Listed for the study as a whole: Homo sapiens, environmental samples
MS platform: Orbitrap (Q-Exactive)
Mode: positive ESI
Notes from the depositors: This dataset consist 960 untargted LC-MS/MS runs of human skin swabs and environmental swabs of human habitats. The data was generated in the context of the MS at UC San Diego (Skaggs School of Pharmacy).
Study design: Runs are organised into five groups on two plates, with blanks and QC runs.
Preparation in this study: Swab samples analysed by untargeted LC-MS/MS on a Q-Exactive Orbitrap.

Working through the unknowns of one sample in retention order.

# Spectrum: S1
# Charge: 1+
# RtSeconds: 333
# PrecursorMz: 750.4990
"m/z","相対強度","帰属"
"85.1017","37","C6H13+"
"87.0447","64","C4H7O2+"
"89.0603","100","C4H9O2+"
"91.9261","7",""
"99.0818","7",""
"115.0768","16",""
"117.0558","7","C5H9O3+"
"117.0914","37","C6H13O2+"
"121.0666","22",""
"131.0719","15",""
"133.0861","66","C6H13O3+"
"147.0820","15",""
"149.0983","7",""
"165.0927","15",""
"177.1148","18","C11H15NO+•"
"205.1104","31","C12H15NO2+•"
"233.1783","7",""
"247.2054","37","C17H27O+"
"291.2314","44","C19H31O2+"
"309.2828","17",""
"447.3500","8",""
"750.4971","39","C38H72NO13+ precursor"
END
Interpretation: Tentative composition C38H72NO13+. Confidence 0.85.

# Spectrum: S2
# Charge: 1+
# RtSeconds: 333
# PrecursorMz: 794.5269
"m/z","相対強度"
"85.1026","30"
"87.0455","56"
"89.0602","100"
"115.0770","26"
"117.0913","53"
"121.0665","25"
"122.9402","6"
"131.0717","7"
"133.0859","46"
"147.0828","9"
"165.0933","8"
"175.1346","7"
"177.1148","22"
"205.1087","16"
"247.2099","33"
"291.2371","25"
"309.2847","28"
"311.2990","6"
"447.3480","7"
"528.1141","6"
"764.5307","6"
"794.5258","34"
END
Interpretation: By mass alone: 89.0602 C4H9O2+.

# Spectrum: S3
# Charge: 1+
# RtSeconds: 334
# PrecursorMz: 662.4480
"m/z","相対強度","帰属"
"85.1018","40","C6H13+"
"87.0447","31","C4H7O2+"
"89.0602","100","C4H9O2+"
"117.0557","9","C5H9O3+"
"117.0927","13",""
"121.0665","39",""
"131.0722","13",""
"133.0861","76","C6H13O3+"
"147.0808","17","C10H11O+"
"149.0983","10",""
"165.0932","20",""
"177.1127","19","C8H17O4+"
"205.1072","21","C9H17O5+"
"209.1201","10","C15H15N+•"
"247.2055","41","C17H27O+"
"248.2130","13","C17H28O+•"
"291.2317","56","C19H31O2+"
"292.2397","13","C19H32O2+•"
"336.1262","11",""
"343.2248","7",""
"617.4400","10",""
"662.4481","60","C34H64NO11+ precursor"
END
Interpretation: [M+NH4]+ of C34H60O11; best candidate, uncertain: CCCCCCCCCc1ccc(OCCOCCOCCOCCOCCOCCOCCOCCOCCC(=O)O)cc1. Confidence 0.56.
Structure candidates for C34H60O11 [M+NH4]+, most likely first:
- CCCCCCCCCc1ccc(OCCOCCOCCOCCOCCOCCOCCOCCOCCC(=O)O)cc1 (0.56)
- CCCCCCCCCc1ccc(OCCOCCOCCOCCOCCOCCOCCOCCOCC(=O)OC)cc1 (0.05)
- CCCCCCCCc1ccc(OCCOCCOCCOCCOCCOCCOCCOCCOCCOCC=O)cc1 (0.03)
- none of these (0.36)

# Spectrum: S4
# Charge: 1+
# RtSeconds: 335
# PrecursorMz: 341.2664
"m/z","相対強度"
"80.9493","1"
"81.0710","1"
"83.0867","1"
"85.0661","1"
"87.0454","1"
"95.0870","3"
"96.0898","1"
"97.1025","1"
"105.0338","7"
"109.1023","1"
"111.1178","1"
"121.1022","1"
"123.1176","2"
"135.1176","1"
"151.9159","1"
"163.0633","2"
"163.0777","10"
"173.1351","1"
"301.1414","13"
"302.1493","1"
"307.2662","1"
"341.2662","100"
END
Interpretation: By mass alone: 135.1176 C10H15+, 123.1176 C9H15+, 121.1022 C9H13+, 111.1178 C8H15+, 109.1023 C8H13+, 83.0867 C6H11+, 81.0710 C6H9+.

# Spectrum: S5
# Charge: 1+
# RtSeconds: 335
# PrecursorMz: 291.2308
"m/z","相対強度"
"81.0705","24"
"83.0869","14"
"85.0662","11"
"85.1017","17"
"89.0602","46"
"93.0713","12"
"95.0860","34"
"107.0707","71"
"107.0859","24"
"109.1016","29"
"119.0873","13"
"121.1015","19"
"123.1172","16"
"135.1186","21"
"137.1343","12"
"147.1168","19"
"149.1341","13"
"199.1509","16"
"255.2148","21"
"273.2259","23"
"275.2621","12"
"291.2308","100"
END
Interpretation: By mass alone: 147.1168 C11H15+, 123.1172 C9H15+, 121.1015 C9H13+, 109.1016 C8H13+, 107.0859 C8H11+, 95.0860 C7H11+, 89.0602 C4H9O2+, 85.1017 C6H13+, 81.0705 C6H9+.

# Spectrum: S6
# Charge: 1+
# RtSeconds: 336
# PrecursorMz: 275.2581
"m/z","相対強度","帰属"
"81.0713","13",""
"83.0871","3",""
"85.1019","34","C6H13+"
"89.0602","100",""
"95.0869","11",""
"107.0705","79","C4H11O3+"
"109.1028","10",""
"119.0870","6",""
"121.1029","10",""
"123.0814","3",""
"135.1176","4","C10H15+"
"161.1345","3",""
"201.1673","3",""
"215.0887","3",""
"231.2141","16",""
"235.1718","5",""
"257.1930","4",""
"257.2299","6",""
"259.2096","4",""
END
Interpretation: C16H35O3+; most likely C16H34O3 as [M+H]+. No structure assigned. A better scan would help confirm this. Confidence 0.73.
Structure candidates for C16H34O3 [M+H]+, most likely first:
- 2-(2-dodecoxyethoxy)ethanol, CCCCCCCCCCCCOCCOCCO (0.35)
- none of these (0.65)

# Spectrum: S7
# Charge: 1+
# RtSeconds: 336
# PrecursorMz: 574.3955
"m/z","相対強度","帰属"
"85.1017","39","C6H13+"
"87.0447","16","C4H7O2+"
"89.0602","100","C4H9O2+"
"117.0924","5","C6H13O2+"
"121.0650","64","C8H9O+"
"133.0860","82","C6H13O3+"
"147.0806","17","C10H11O+"
"149.0985","10",""
"163.1132","7","C11H15O+"
"165.0911","39","C10H13O2+"
"177.1125","22","C8H17O4+"
"205.1105","13","C12H15NO2+•"
"209.1203","18","C15H15N+•"
"247.2054","47","C17H27O+"
"291.2318","60","C19H31O2+"
"292.2393","14","C19H32O2+•"
"335.2632","10",""
"403.2319","36","C20H35O8+"
"404.2440","8",""
"529.3726","23","C29H53O8+ (CH3NO lost)"
"530.3776","15",""
"574.3935","43","C30H56NO9+ precursor"
END
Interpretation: Tentatively CCCCCCCCCc1ccc(OCCOCCOCCOCCOCCOCCOCCC(=O)O)cc1 or a related isomer (C30H52O9, [M+NH4]+). Confidence 0.51.
Structure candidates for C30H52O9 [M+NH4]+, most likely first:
- CCCCCCCCCc1ccc(OCCOCCOCCOCCOCCOCCOCCC(=O)O)cc1 (0.29)
- CCCCCCCCCc1ccc(OCCOCCOCCOCCOCCOCCOCCOC=O)cc1 (in silico) (0.04)
- none of these (0.67)

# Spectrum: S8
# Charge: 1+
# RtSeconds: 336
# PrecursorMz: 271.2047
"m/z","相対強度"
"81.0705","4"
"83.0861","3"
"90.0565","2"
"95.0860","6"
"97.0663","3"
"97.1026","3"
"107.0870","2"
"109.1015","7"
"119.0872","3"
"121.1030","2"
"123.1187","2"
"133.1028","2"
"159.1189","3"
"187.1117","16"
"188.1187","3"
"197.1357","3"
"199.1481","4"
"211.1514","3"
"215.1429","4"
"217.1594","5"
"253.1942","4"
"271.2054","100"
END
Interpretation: Tentative composition C19H27O+.

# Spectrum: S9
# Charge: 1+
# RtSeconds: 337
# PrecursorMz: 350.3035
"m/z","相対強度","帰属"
"81.0705","83","C6H9+"
"83.0868","23",""
"85.1026","16",""
"89.0602","45",""
"93.0712","14","C7H9+"
"95.0860","94","C7H11+"
"97.1026","17",""
"107.0868","10","C8H11+"
"109.1015","60","C8H13+"
"121.1012","19","C9H13+"
"123.1170","35","C9H15+"
"127.1134","12",""
"133.0874","11",""
"135.1187","12",""
"137.1341","13",""
"149.1337","6","C11H17+"
"151.0986","56",""
"161.1336","8","C12H17+"
"287.2417","12",""
"305.2518","34",""
"317.2897","16",""
"335.2939","100",""
END
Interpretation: C22H40NO2+; most likely C22H36O2 as [M+NH4]+. No structure assigned. A better scan would help confirm this. Confidence 0.72.

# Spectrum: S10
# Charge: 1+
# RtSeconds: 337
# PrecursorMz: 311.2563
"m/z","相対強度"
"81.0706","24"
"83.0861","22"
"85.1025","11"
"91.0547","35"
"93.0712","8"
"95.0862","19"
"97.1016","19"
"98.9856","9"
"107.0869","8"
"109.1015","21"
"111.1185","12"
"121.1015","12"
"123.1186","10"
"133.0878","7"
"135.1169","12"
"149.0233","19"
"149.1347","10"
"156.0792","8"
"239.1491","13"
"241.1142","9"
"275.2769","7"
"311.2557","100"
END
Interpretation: By mass alone: 135.1169 C10H15+, 109.1015 C8H13+, 97.1016 C7H13+, 95.0862 C7H11+, 91.0547 C7H7+, 83.0861 C6H11+, 81.0706 C6H9+.

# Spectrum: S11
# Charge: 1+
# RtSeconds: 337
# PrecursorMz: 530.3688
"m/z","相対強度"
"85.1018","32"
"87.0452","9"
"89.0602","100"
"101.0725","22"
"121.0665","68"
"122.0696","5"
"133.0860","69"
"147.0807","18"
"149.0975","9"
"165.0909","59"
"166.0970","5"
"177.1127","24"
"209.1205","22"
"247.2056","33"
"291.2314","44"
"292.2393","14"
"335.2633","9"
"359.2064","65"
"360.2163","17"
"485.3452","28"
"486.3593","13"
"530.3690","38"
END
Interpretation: By mass alone: 89.0602 C4H9O2+, 87.0452 C4H7O2+, 85.1018 C6H13+.

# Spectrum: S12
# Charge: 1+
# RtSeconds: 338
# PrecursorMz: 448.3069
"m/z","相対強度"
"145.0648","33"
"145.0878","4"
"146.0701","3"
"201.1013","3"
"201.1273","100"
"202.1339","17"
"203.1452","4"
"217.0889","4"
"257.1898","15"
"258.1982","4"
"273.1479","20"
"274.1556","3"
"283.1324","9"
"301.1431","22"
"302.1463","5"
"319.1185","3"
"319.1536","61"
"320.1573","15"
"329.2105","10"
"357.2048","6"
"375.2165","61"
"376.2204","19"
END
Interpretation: Candidate ion formulas, none certain: C26H42NO5+ (59% of fragment height).

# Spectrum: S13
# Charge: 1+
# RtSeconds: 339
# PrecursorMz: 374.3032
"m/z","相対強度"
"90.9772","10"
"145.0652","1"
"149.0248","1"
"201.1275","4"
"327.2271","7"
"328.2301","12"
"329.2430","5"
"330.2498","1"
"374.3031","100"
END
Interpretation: Ion formula C22H41NNaO2+; adduct and structure open. This ion alone may not settle the call.

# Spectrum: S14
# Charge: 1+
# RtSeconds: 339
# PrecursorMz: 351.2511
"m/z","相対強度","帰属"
"81.0705","44","C6H9+"
"83.0861","14","C6H11+"
"89.0603","12",""
"93.0704","8","C7H9+"
"95.0860","51","C7H11+"
"97.1016","13","C7H13+"
"107.0871","8",""
"109.1015","32","C8H13+"
"111.1170","6","C8H15+"
"121.1013","12","C9H13+"
"123.1171","19","C9H15+"
"135.1169","9","C10H15+"
"137.1325","10","C10H17+"
"149.1346","8",""
"151.0965","17","C6H15O4+"
"161.1326","7","C12H17+"
"305.2445","25","C18H34NaO2+ (CH2O2 lost)"
"306.2483","6",""
"317.2832","10",""
"335.2942","63",""
"336.2975","11",""
"351.2504","100","C19H36NaO4+ precursor"
END
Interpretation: C19H36NaO4+; most likely C19H36O4 as [M+Na]+. No structure assigned. Confidence 0.84.

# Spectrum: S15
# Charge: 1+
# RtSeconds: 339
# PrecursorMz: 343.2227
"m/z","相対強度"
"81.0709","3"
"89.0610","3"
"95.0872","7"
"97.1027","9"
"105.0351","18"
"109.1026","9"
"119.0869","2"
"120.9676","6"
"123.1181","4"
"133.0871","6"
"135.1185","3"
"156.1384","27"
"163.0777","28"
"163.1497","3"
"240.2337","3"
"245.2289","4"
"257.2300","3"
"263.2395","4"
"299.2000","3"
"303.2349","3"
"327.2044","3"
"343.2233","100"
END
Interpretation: Tentative composition C17H31N2O5+. A better scan would help confirm this.

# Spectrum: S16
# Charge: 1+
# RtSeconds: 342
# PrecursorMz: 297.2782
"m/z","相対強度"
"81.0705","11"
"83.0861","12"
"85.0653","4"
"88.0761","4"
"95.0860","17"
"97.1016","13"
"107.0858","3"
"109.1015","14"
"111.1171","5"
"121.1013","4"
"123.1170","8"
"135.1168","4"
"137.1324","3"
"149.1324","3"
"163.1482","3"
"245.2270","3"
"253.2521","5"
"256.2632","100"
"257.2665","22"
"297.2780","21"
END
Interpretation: C19H37O2+; most likely C19H36O2 as [M+H]+. No structure assigned. Much of the strong signal is not assigned to this ion.

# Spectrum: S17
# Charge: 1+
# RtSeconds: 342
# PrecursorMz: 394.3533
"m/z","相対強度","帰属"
"81.0713","8",""
"85.1026","18",""
"89.0602","100",""
"102.0928","4",""
"107.0718","8",""
"133.0860","45",""
"151.0986","10",""
"177.1128","15",""
"195.1226","57","C8H19O5+"
"303.2350","10",""
"320.2950","15",""
"321.3017","4",""
"327.1657","3",""
"337.1869","3",""
"349.2340","37",""
"350.2403","3",""
"353.1797","3",""
"355.1931","6",""
"377.3266","35","C21H45O5+ (NH3 lost)"
"378.3357","9",""
"380.2039","3",""
"394.3509","9","C21H48NO5+ precursor"
END
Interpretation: C21H48NO5+; most likely C21H44O5 as [M+NH4]+. No structure assigned. Class: Organooxygen compounds. Confidence 0.87.
Structure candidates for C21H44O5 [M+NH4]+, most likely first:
- 2-[2-[2-(2-tridecoxyethoxy)ethoxy]ethoxy]ethanol, CCCCCCCCCCCCCOCCOCCOCCOCCO (0.19)
- none of these (0.81)

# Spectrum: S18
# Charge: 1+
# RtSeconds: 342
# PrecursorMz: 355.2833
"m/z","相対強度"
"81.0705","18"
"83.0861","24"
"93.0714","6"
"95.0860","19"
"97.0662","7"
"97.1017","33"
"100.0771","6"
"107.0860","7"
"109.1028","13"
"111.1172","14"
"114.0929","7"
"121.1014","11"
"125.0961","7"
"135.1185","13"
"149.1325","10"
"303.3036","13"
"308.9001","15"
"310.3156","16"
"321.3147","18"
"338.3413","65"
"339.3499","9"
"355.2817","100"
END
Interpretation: By mass alone: 149.1325 C11H17+, 121.1014 C9H13+, 111.1172 C8H15+, 107.0860 C8H11+, 97.1017 C7H13+, 95.0860 C7H11+, 83.0861 C6H11+, 81.0705 C6H9+.

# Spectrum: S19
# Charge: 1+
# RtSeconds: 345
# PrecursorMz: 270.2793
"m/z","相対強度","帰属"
"81.0712","1",""
"83.0868","1","C6H11+"
"95.0868","2","C7H11+"
"97.1025","1","C7H13+"
"102.0919","2","C5H12NO+"
"109.1028","1",""
"111.0819","1",""
"116.1086","1",""
"119.0871","1",""
"123.1183","1",""
"131.0869","1",""
"147.0818","1",""
"156.0115","2",""
"158.1539","15","C9H20NO+"
"159.1593","2",""
"161.0978","1",""
"187.1142","1",""
"228.1544","2",""
"229.1225","1",""
"253.1991","1",""
"257.1925","1",""
"270.2790","100","C17H36NO+ precursor"
END
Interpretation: C17H36NO+; most likely C17H35NO as [M+H]+. No structure assigned. Confidence 0.87.
Structure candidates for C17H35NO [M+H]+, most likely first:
- N-octylnonanamide, CCCCCCCCNC(=O)CCCCCCCC (0.27)
- 7-methyl-N-octyloctanamide, CCCCCCCCNC(=O)CCCCCC(C)C (0.04)
- none of these (0.69)

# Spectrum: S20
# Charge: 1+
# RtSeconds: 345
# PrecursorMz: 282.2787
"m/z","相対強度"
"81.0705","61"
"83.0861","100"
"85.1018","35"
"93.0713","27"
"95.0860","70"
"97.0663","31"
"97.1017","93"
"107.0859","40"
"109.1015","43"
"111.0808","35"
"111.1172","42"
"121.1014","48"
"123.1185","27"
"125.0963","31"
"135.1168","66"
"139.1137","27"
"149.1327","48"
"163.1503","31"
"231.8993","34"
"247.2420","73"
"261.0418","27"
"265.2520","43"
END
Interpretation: Candidate ion formulas, none certain: C18H36NO+ (75% of fragment height). Top candidate: [M+H]+ of C18H35NO. If C18H36NO+: fragments: 247.2420 C18H31+, 149.1327 C11H17+, 135.1168 C10H15+, 125.0963 C8H13O+, 121.1014 C9H13+, 111.1172 C8H15+, 111.0808 C7H11O+, 109.1015 C8H13+, 107.0859 C8H11+, 97.1017 C7H13+, 95.0860 C7H11+, 85.1018 C6H13+, 83.0861 C6H11+, 81.0705 C6H9+. Neutral losses: NH3 to 265.2520, H2O + NH3 to 247.2420.

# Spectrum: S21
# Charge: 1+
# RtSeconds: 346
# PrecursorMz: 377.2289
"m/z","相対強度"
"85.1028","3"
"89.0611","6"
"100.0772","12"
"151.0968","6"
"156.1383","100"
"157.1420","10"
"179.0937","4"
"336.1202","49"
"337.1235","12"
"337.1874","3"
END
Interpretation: Tentative composition C20H34NaO5+. This ion alone may not settle the call. Much of the strong signal is not assigned to this ion.

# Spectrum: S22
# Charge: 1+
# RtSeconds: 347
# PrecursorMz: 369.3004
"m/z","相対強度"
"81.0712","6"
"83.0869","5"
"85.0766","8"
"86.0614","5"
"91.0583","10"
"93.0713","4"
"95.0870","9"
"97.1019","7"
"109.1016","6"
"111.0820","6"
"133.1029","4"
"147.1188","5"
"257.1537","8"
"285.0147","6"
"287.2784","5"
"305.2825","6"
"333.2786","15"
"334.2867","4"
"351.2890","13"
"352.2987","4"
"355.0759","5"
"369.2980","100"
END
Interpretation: By mass alone: 109.1016 C8H13+, 97.1019 C7H13+, 85.0766 C4H9N2+.
